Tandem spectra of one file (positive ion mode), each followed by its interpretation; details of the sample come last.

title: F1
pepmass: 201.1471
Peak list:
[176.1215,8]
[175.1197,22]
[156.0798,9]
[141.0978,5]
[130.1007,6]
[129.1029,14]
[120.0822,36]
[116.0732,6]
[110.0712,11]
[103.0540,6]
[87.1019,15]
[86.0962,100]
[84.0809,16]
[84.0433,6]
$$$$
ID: Small ions: 129.1029 C6H13N2O+, 110.0712 C5H8N3+. RT = 58 s

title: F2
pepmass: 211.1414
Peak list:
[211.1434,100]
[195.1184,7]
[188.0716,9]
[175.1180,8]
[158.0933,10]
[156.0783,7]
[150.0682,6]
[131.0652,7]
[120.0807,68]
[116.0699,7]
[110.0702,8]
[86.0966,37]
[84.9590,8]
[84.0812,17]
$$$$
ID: Small ions: 116.0699 C5H10NO2+, 86.0966 C5H12N+, 84.0812 C5H10N+. RT = 58 s

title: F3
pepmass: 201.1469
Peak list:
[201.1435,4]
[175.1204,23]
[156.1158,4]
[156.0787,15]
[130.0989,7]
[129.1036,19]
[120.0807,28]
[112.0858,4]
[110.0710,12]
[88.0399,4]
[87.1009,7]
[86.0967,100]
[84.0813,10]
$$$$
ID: Small ions: 110.0710 C5H8N3+. RT = 59 s

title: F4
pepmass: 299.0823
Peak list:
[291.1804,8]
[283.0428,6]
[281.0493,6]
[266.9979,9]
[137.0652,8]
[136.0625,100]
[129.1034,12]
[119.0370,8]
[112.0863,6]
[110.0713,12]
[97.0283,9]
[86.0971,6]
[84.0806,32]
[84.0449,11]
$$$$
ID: Small ions: 129.1034 C6H13N2O+, 86.0971 C5H12N+, 84.0806 C5H10N+, 84.0449 C4H6NO+. Formula candidates: C11H15N4O4S+ (score 0.15, explains 65%). RT = 59 s

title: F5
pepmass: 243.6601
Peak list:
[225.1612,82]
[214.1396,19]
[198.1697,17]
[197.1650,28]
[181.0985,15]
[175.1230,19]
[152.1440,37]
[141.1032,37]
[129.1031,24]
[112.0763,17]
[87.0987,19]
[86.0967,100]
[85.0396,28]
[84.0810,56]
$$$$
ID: Unknown. RT = 59 s

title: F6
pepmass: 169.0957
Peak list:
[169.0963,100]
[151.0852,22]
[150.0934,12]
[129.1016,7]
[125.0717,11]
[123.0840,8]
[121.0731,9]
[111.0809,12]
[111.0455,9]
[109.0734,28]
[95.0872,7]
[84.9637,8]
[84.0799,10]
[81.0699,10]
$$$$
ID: Mass differences fit H2O to 151.0852, C2H4O2 to 109.0734. Small ions: 125.0717 C6H9N2O+, 84.0799 C5H10N+, 81.0699 C6H9+. RT = 59 s

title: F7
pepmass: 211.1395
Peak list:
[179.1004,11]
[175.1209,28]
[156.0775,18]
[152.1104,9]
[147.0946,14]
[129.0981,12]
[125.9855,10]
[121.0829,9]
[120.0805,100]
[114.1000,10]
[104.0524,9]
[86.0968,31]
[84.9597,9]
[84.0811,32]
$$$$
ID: No annotation. RT = 60 s

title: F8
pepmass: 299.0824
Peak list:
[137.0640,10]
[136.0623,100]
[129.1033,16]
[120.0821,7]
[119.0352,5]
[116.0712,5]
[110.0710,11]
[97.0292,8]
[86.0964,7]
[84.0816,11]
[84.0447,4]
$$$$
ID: Ion formula probably C11H15N4O4S+. The call may need more than this one scan. RT = 60 s

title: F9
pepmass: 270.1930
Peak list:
[270.1945,100] C12H24N5O2+ (precursor)
[252.1361,8]
[211.1462,24]
[183.1505,12] C10H19N2O+
[177.0962,6]
[156.0791,7]
[136.0771,7]
[129.1016,12] C6H13N2O+
[120.0803,11] C8H10N+
[114.1030,6] C5H12N3+
[112.0898,7]
[110.0720,13] C5H8N3+
[86.0968,34] C5H12N+
[84.0809,24] C5H10N+
$$$$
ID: Likely formula C12H23N5O2 ([M+H]+, ion C12H24N5O2+). A better scan would help confirm this. RT = 61 s.
Candidates for C12H23N5O2 [M+H]+, with the chance of each: cyclo(L-Leu-Arg), CC(C)CC1NC(=O)C(CCCNC(=N)N)NC1=O: 0.15; CCC(C)C1NC(=O)C(CCCNC(=N)N)NC1=O (in silico): 0.05; other: 0.80

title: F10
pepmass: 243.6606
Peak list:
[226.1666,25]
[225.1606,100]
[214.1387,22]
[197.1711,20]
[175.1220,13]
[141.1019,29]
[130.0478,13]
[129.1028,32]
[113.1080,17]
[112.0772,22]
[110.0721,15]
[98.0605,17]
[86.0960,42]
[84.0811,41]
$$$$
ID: Unknown. RT = 61 s

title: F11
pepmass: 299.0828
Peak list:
[281.0502,5]
[137.0655,8]
[136.0628,100] C7H8N2O+•
[129.1039,11]
[119.0357,10] C5H3N4+
[110.0697,4]
[97.0280,5] C5H5O2+
[84.0805,17] C5H10N+
$$$$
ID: Ion formula probably C11H15N4O4S+. The call may need more than this one scan. RT = 61 s.
Candidates for C11H14N4O4S [M+H]+, with the chance of each: 5'-Methylthioinosine, CSCC1OC(n2cnc3c(=O)[nH]cnc32)C(O)C1O: 0.31; CSC1OC(Cn2cnc3c(=O)[nH]cnc32)C(O)C1O: 0.03; other: 0.66

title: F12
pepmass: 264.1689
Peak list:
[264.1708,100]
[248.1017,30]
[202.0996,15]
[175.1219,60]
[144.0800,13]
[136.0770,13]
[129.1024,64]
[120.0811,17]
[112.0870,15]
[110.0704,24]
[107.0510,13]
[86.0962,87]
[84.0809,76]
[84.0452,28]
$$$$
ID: Small ions: 86.0962 C5H12N+, 84.0809 C5H10N+, 84.0452 C4H6NO+. RT = 62 s

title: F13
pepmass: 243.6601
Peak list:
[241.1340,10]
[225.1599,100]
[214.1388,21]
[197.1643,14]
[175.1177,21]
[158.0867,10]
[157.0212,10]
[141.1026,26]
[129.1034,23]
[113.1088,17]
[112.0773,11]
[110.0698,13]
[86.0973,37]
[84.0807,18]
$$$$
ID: Not annotated. RT = 62 s

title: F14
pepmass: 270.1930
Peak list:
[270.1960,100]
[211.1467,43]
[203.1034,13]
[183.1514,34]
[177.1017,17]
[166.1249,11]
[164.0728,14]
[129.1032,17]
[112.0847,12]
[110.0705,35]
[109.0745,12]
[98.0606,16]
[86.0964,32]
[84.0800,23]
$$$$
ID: Small ions: 129.1032 C6H13N2O+, 86.0964 C5H12N+, 84.0800 C5H10N+. RT = 62 s

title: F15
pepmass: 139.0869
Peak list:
[139.0866,100] C7H11N2O+ (precursor)
[122.0785,4]
[121.0762,43] C7H9N2+
[120.0386,2]
[117.0352,3]
[116.9687,3]
[114.0421,2]
[109.0753,18] C6H9N2+
[108.0671,2]
[99.0278,2]
[94.0645,3] C6H8N+
[93.0702,2]
[79.0102,2]
[77.0367,2]
$$$$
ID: Likely formula C7H10N2O ([M+H]+, ion C7H11N2O+). A better scan would help confirm this. RT = 62 s.
Candidates for C7H10N2O [M+H]+, with the chance of each: 2-(3-methylpyrazin-2-yl)ethanol, Cc1nccnc1CCO: 0.27; 2-(6-methylpyrazin-2-yl)ethanol, Cc1cncc(CCO)n1: 0.19; 2-(5-methylpyrazin-2-yl)ethanol, Cc1cnc(CCO)cn1: 0.04; 3-(2-methyl-1H-imidazol-5-yl)prop-2-en-1-ol, Cc1ncc(C=CCO)[nH]1: 0.03; other: 0.47

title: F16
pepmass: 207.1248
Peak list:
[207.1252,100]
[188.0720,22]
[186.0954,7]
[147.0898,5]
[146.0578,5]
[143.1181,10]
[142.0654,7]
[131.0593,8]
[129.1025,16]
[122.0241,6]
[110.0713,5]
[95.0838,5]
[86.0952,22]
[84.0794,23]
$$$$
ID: Not annotated. RT = 62 s

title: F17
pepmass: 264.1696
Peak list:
[264.1684,100] C12H23N3NaO2+ (precursor)
[253.1661,14]
[248.1045,17]
[240.1390,21]
[220.1073,13] C9H15N3NaO2+
[202.0990,20]
[195.1158,16]
[175.1195,47]
[129.1017,60] C6H13N2O+
[116.0722,20]
[110.0701,25]
[86.0964,57] C5H12N+
[84.0809,70] C5H10N+
[84.0449,20] C4H6NO+
$$$$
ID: Likely formula C12H23N3O2 ([M+Na]+, ion C12H23N3NaO2+). This ion alone may not settle the call. RT = 63 s

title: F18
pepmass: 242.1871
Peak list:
[242.1880,100] C12H24N3O2+ (precursor)
[226.1619,10]
[225.1617,64]
[214.1352,5]
[197.1654,15] C11H21N2O+
[185.1125,12]
[175.1187,11]
[152.1441,8] C10H18N+
[141.1035,7] C7H13N2O+
[129.1026,18] C6H13N2O+
[113.1093,6]
[110.0711,8] C5H8N3+
[86.0963,31] C5H12N+
[84.0802,13] C5H10N+
$$$$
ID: Likely formula C12H23N3O2 ([M+H]+, ion C12H24N3O2+). RT = 63 s.
Candidates for C12H23N3O2 [M+H]+, with the chance of each: 3-(4-aminobutyl)-6-(2-methylpropyl)piperazine-2,5-dione, CC(C)CC1NC(=O)C(CCCCN)NC1=O: 0.10; 3-(4-aminobutyl)-6-[(2S)-butan-2-yl]piperazine-2,5-dione, CCC(C)C1NC(=O)C(CCCCN)NC1=O (in silico): 0.03; other: 0.87

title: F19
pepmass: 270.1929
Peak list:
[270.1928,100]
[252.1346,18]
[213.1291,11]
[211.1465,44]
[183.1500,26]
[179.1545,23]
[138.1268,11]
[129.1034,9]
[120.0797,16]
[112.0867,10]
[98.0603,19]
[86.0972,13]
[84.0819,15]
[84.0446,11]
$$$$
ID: Ion formula C12H24N5O2+; adduct and structure open. A better scan would help confirm this. RT = 64 s

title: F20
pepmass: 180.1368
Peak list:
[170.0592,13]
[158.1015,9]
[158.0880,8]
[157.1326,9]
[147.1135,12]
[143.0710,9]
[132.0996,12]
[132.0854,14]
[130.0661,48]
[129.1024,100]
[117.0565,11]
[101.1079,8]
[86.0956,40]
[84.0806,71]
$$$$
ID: Small ions: 101.1079 C5H13N2+, 86.0956 C5H12N+, 84.0806 C5H10N+. RT = 64 s

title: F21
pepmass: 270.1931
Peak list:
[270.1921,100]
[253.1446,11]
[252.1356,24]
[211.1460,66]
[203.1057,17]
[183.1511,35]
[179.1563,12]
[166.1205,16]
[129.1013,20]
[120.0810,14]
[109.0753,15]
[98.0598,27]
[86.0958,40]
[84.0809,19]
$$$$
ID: Ion formula C12H24N5O2+; adduct and structure open. A better scan would help confirm this. RT = 65 s

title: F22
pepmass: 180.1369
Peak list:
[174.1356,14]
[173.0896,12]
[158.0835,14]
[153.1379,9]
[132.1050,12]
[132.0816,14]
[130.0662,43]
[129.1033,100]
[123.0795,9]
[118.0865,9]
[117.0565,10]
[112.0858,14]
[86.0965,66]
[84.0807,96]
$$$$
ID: Small ions: 86.0965 C5H12N+, 84.0807 C5H10N+. RT = 65 s

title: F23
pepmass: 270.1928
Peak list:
[270.1931,100] C12H24N5O2+ (precursor)
[253.1694,9]
[252.1365,23]
[211.1445,39] C11H19N2O2+
[183.1496,23] C10H19N2O+
[179.1558,12] C11H19N2+
[164.0704,14]
[156.0760,11]
[129.1031,8] C6H13N2O+
[120.0818,12] C8H10N+
[110.0711,14] C5H8N3+
[98.0600,13] C5H8NO+
[86.0969,25] C5H12N+
[84.0816,9] C5H10N+
$$$$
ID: Ion formula probably C12H24N5O2+. RT = 66 s.
Candidates for C12H23N5O2 [M+H]+, with the chance of each: cyclo(L-Leu-Arg), CC(C)CC1NC(=O)C(CCCNC(=N)N)NC1=O: 0.24; CCC(C)C1NC(=O)C(CCCNC(=N)N)NC1=O (in silico): 0.05; other: 0.71

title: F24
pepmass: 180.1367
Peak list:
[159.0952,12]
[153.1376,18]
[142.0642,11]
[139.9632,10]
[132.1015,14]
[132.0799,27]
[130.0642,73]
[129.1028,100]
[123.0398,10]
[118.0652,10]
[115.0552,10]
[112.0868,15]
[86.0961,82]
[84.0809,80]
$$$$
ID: Small ions: 112.0868 C5H10N3+, 86.0961 C5H12N+, 84.0809 C5H10N+. RT = 66 s

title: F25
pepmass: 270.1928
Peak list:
[270.1946,100] C12H24N5O2+ (precursor)
[253.1651,11] C12H21N4O2+
[253.1329,10]
[252.1358,49]
[211.1454,47] C11H19N2O2+
[183.1507,22]
[166.1228,12] C10H16NO+
[156.0779,9] C6H10N3O2+
[138.1282,12] C9H16N+
[120.0805,10] C8H10N+
[110.0706,19] C5H8N3+
[98.0601,12] C5H8NO+
[86.0963,19] C5H12N+
[84.0804,21] C5H10N+
$$$$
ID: Ion formula probably C12H24N5O2+. RT = 67 s.
Candidates for C12H23N5O2 [M+H]+, with the chance of each: cyclo(L-Leu-Arg), CC(C)CC1NC(=O)C(CCCNC(=N)N)NC1=O: 0.24; CCC(C)C1NC(=O)C(CCCNC(=N)N)NC1=O (in silico): 0.05; other: 0.71

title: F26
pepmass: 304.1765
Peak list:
[304.1766,33] C15H22N5O2+ (precursor)
[285.1705,11]
[228.1674,12]
[195.0866,17]
[170.0791,12] C6H10N4O2+•
[167.0936,30] C7H11N4O+
[152.0570,17] C5H6N5O+
[136.0605,17]
[129.1018,100] C6H13N2O+
[122.0701,14]
[120.0797,13]
[110.0712,21] C5H8N3+
[86.0968,35] C5H12N+
[84.0808,65] C5H10N+
$$$$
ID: Ion formula probably C15H22N5O2+. A better scan would help confirm this. RT = 67 s.
Candidates for C15H21N5O2 [M+H]+, with the chance of each: N=C(N)NCCCC1NC(=O)C(Cc2ccccc2)NC1=O: 0.47; other: 0.53

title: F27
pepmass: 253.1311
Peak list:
[253.1308,100] C11H17N4O3+ (precursor)
[236.1233,15]
[175.1208,21]
[166.0865,21] C9H12NO2+
[156.0793,12]
[148.1111,41]
[132.0786,14]
[130.0677,12]
[129.1029,47] C6H13N2O+
[122.0958,38] C8H12N+
[120.0793,44]
[112.0850,13]
[86.0969,36] C5H12N+
[84.0809,37] C5H10N+
$$$$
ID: Ion formula probably C11H17N4O3+. A better scan would help confirm this. RT = 67 s

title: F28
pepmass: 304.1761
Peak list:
[304.1769,32] C15H22N5O2+ (precursor)
[301.2035,19]
[253.0925,17]
[195.0892,27] C8H11N4O2+
[185.1652,19]
[178.0650,17] C13H8N+
[167.0942,26] C9H13NO2+•
[130.1035,11]
[129.1030,100] C6H13N2O+
[122.0721,18] C6H8N3+
[110.0714,71] C5H8N3+
[95.0605,12] C5H7N2+
[86.0970,52] C5H12N+
[84.0802,75] C5H10N+
$$$$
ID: [M+H]+ of C15H21N5O2; a weak lead is N=C(N)NCCCC1NC(=O)C(Cc2ccccc2)NC1=O or something close to it. A better scan would help confirm this. RT = 68 s.
Candidates for C15H21N5O2 [M+H]+, with the chance of each: N=C(N)NCCCC1NC(=O)C(Cc2ccccc2)NC1=O: 0.56; other: 0.44

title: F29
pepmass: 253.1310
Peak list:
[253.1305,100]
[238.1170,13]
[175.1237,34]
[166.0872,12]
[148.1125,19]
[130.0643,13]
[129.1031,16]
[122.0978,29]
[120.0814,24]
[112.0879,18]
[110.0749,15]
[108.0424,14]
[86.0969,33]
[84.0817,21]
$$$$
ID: Ion formula probably C11H17N4O3+. A better scan would help confirm this. RT = 68 s

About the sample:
Sample origin: Eggerthella lenta
MS platform: maXis
Preparation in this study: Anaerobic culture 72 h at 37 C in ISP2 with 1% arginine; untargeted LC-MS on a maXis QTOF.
Sample: method: maXis; time: 72 h; medium: ISP2 with 1% arginine; setting: anaerobic, 37 C; strain: AB8n2
Study: UCSF E lenta cultures of 30 isolates
Accession: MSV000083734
